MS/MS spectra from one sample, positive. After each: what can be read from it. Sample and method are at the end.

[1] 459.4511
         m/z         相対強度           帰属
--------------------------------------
    415.2109           17
    396.3849           10 C25H50NO2+ (loss of C2H9NO)
    354.3363           48
    336.3264           11
    319.2982           10 C17H39N2O3+
    135.0805           22    C9H11O+
    119.0857          100     C9H11+
    107.0860           11     C8H11+
     97.1017           15     C7H13+
     95.0860           15     C7H11+
     83.0861           12     C6H11+
     71.0863           10     C5H11+
     69.0706           12      C5H9+
     59.0612           23    C2H7N2+
What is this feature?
Best ion formula, uncertain: C27H59N2O3+. It comes off at 141 s.

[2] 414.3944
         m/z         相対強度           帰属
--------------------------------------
    355.3253           20
    354.3363           74 C22H44NO2+ (loss of C3H8O)
    336.3258           20 C22H42NO+ (loss of C3H10O2)
    319.2999           19 C22H39O+ (loss of C3H13NO2)
    119.0858          100     C9H11+
    111.1172           20     C8H15+
    109.1015           19     C8H13+
     97.1016           42     C7H13+
     95.0860           37     C7H11+
     83.0862           42     C6H11+
     81.0705           31      C6H9+
     71.0863           20     C5H11+
     69.0706           44      C5H9+
     59.0612           86
What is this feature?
Best ion formula, uncertain: C25H52NO3+. It comes off at 142 s.

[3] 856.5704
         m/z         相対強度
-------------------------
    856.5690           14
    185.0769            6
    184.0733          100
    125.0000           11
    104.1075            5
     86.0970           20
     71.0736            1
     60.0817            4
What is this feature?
Fragments with one fitting formula: 104.1075 C5H14NO+, 86.0970 C5H12N+. No formula scored well. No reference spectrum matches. It comes off at 145 s.

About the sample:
Organism or sample type: Homo sapiens
Extract: chloroform/methanol (2:1)
Material: plasma
Study: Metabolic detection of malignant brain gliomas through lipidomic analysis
Keywords: Malignant brain gliomas, Lipidomics
Accession: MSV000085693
